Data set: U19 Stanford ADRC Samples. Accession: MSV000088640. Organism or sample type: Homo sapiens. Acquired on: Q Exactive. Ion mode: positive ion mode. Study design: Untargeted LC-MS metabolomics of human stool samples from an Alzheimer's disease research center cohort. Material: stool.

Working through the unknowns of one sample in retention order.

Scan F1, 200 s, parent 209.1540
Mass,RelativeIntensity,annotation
149.060,1000,
105.034,539,C7H5O+ (loss of C6H16O)
99.044,425,C5H7O2+ (loss of C8H14)
99.081,373,C6H11O+ (loss of C7H10O)
109.101,354,C8H13+ (loss of C5H8O2)
153.091,291,C9H13O2+ (loss of C4H8)
93.070,196,C7H9+ (loss of C6H12O2)
133.101,187,C10H13+ (loss of C3H8O2)
127.076,137,C7H11O2+ (loss of C6H10)
191.107,131,
109.065,131,C7H9O+ (loss of C6H12O)
83.049,124,C5H7O+ (loss of C8H14O)
71.049,102,C4H7O+ (loss of C9H14O)
111.081,91,C7H11O+ (loss of C6H10O)
Assignment: Likely formula C13H20O2 ([M+H]+, ion C13H21O2+). Estimated probability 0.88.

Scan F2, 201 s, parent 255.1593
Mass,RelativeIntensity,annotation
224.038,1000,
149.060,756,
169.086,458,C9H13O3+ (loss of C5H10O)
178.050,243,
111.044,218,C6H7O2+ (loss of C8H16O2)
155.107,193,C9H15O2+ (loss of C5H8O2)
164.017,186,
123.081,177,C8H11O+ (loss of C6H12O3)
111.081,163,C7H11O+ (loss of C7H12O3)
105.034,161,C7H5O+ (loss of C7H18O3)
239.128,160,C13H19O4+ (loss of CH4)
121.029,134,C7H5O2+ (loss of C7H18O2)
99.044,128,C5H7O2+ (loss of C9H16O2)
141.091,115,C8H13O2+ (loss of C6H10O2)
Assignment: Likely formula C14H22O4 ([M+H]+, ion C14H23O4+). Estimated probability 0.79.

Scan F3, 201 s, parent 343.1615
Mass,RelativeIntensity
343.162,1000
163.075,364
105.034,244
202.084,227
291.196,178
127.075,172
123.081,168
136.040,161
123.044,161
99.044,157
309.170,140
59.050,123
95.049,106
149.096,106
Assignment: Small ions: 149.096 C10H13O+, 127.075 C7H11O2+, 123.081 C8H11O+, 123.044 C7H7O2+, 99.044 C5H7O2+, 95.049 C6H7O+, 59.050 C3H7O+. Formula candidates: C14H23N4O6+, score 0.16. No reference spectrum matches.

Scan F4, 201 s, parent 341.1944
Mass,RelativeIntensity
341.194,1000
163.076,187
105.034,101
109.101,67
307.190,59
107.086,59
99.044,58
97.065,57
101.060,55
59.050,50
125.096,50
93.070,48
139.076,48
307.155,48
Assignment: Small ions: 125.096 C8H13O+, 109.101 C8H13+, 107.086 C8H11+, 101.060 C5H9O2+, 99.044 C5H7O2+, 97.065 C6H9O+, 93.070 C7H9+, 59.050 C3H7O+. Formula: undetermined. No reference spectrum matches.

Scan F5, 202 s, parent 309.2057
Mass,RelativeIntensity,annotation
101.060,1000,C5H9O2+
123.081,257,C8H11O+ (loss of C10H18O3)
99.044,250,C5H7O2+
309.203,207,C18H29O4+ (precursor)
81.070,203,C6H9+
125.096,173,C8H13O+ (loss of C10H16O3)
109.101,167,C8H13+
107.086,164,C8H11+
273.185,151,C18H25O2+ (loss of 2 H2O)
95.086,135,C7H11+
109.065,132,C7H9O+
291.195,128,C18H27O3+ (loss of H2O)
126.092,119,
111.081,117,C7H11O+ (loss of C11H18O3)
Assignment: Composition C18H29O4+; not identified further. This scan alone may not settle the call. Estimated probability 0.94.

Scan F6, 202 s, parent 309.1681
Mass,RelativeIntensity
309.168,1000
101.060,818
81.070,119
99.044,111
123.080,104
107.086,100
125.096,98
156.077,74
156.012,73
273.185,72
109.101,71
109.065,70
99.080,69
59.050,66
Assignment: Small ions: 156.077 C6H10N3O2+, 125.096 C8H13O+, 123.080 C8H11O+, 109.101 C8H13+, 109.065 C7H9O+, 107.086 C8H11+, 101.060 C5H9O2+, 99.080 C6H11O+, 99.044 C5H7O2+, 81.070 C6H9+, 59.050 C3H7O+. Formula: undetermined. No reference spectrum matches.

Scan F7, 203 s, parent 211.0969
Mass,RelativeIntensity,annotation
149.060,1000,C9H9O2+ (loss of C2H6O2)
105.034,572,C7H5O+ (loss of C4H10O3)
150.063,112,
106.037,42,
107.086,36,
99.044,26,
95.049,24,
153.091,23,
Assignment: [M+H]+ of C11H14O4; a weak lead is 2-(2-Hydroxyethoxy)ethyl benzoate, O=C(OCCOCCO)c1ccccc1 or something close to it. Class: Benzene and substituted derivatives. Estimated probability 0.52.
Chance of each structure for C11H14O4 [M+H]+: 2-(2-Hydroxyethoxy)ethyl benzoate, O=C(OCCOCCO)c1ccccc1 (44%); not listed (56%)

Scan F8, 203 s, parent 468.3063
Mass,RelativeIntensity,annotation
85.065,1000,C5H9O+
125.096,534,C8H13O+
180.102,410,C10H14NO2+
99.081,324,C6H11O+
95.086,264,C7H11+
111.081,262,C7H11O+
468.306,260,C24H42N3O6+ (precursor)
251.179,238,C19H23+
431.278,202,C24H37N3O4+•
110.071,195,C5H8N3+
69.070,191,C5H9+
121.101,178,C9H13+
183.117,158,C14H15+
127.076,156,C7H11O2+
Assignment: Likely formula C24H41N3O6 ([M+H]+, ion C24H42N3O6+). This scan alone may not settle the call. Estimated probability 0.76.

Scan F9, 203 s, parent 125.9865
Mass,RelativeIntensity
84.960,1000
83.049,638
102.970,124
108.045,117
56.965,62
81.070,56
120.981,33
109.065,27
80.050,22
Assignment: Reads as calcium adduct ion (CaC3H4NO2+). Estimated probability 0.65.

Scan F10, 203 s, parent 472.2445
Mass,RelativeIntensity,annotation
180.102,1000,C10H14NO2+
303.171,264,C17H23N2O3+ (loss of C8H11NO3)
347.161,156,C18H23N2O5+ (loss of C7H11NO)
181.106,130,
339.157,93,C16H23N2O6+ (loss of C9H11N)
91.891,76,
357.168,75,
304.174,71,
124.076,57,C7H10NO+
207.100,50,
348.165,48,
99.044,44,C5H7O2+
121.102,39,
85.065,33,
Assignment: Likely formula C25H33N3O6 ([M+H]+, ion C25H34N3O6+). This scan alone may not settle the call. Estimated probability 0.77.

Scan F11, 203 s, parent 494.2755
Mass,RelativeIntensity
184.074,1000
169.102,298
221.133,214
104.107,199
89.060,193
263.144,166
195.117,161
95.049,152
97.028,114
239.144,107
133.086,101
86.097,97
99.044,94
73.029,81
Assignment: Formula candidates: C26H40NO8+, score 0.81. Assuming C26H40NO8+: assigned ions: 263.144 C19H19O+, 239.144 C17H19O+, 221.133 C17H17+, 195.117 C15H15+, 169.102 C13H13+, 133.086 C6H13O3+, 99.044 C5H7O2+, 97.028 C5H5O2+, 95.049 C6H7O+, 89.060 C4H9O2+, 73.029 C3H5O2+. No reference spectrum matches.

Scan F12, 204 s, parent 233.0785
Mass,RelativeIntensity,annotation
233.079,1000,C11H14NaO4+ (precursor)
137.060,153,C8H9O2+ (loss of C3H5NaO2)
97.065,124,C6H9O+ (loss of C5H5NaO3)
216.123,90,
95.086,78,C7H11+ (loss of C4H3NaO4)
109.101,56,C8H13+ (loss of C3HNaO4)
91.891,54,
206.852,53,
215.128,52,
123.080,47,C8H11O+ (loss of C3H3NaO3)
184.981,46,
119.086,44,C9H11+ (loss of C2H3NaO4)
125.096,42,C8H13O+ (loss of C3HNaO3)
64.046,41,
Assignment: Likely formula C11H14O4 ([M+Na]+, ion C11H14NaO4+). This scan alone may not settle the call. Estimated probability 0.74.
Chance of each structure for C11H14O4 [M+Na]+: Dimethyl carbate, COC(=O)C1C2C=CC(C2)C1C(=O)OC (28%); COc1ccc(CCC(=O)O)cc1OC (11%); not listed (61%)

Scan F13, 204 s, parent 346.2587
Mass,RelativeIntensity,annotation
60.045,1000,
99.044,505,C5H7O2+
346.258,216,C18H36NO5+ (precursor)
81.070,191,C6H9+
275.200,191,C18H27O2+ (loss of H9NO3)
95.086,185,C7H11+
125.096,182,C8H13O+
160.133,173,C8H18NO2+ (loss of C10H18O3)
222.113,172,
109.101,156,C8H13+
293.211,153,C18H29O3+ (loss of 2 H2O + NH3)
123.081,149,C8H11O+
93.070,133,C7H9+
121.101,130,C9H13+
Assignment: Best ion formula, uncertain: C18H36NO5+. This scan alone may not settle the call. Estimated probability 0.72.

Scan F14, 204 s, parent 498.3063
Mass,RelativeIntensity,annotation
445.259,1000,C26H37O6+ (loss of 2 H2O + NH3)
307.169,570,
325.180,553,
227.143,529,C16H19O+
446.262,301,
409.237,273,C26H33O4+ (loss of H11NO4)
427.248,271,C26H35O5+ (loss of H9NO3)
99.044,263,C5H7O2+
343.190,234,
367.191,230,C23H27O4+ (loss of C3H17NO4)
127.076,223,C7H11O2+
265.159,220,C19H21O+
175.076,213,C11H11O2+
177.091,169,C11H13O2+
Assignment: Likely formula C26H40O8 ([M+NH4]+, ion C26H44NO8+). Estimated probability 0.81.

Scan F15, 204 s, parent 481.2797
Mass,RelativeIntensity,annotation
325.180,1000,
227.143,935,C16H19O+
307.169,895,
445.259,875,C26H37O6+ (loss of 2 H2O)
99.044,495,C5H7O2+
265.159,443,
343.191,433,
367.191,415,C23H27O4+ (loss of C3H14O4)
409.238,410,C26H33O4+ (loss of H8O4)
127.076,395,C7H11O2+
427.248,343,C26H35O5+ (loss of 3 H2O)
175.076,339,C11H11O2+
185.133,333,C14H17+
177.091,329,C11H13O2+
Assignment: Best ion formula, uncertain: C26H41O8+. This ion alone may not settle the call. Estimated probability 0.81.
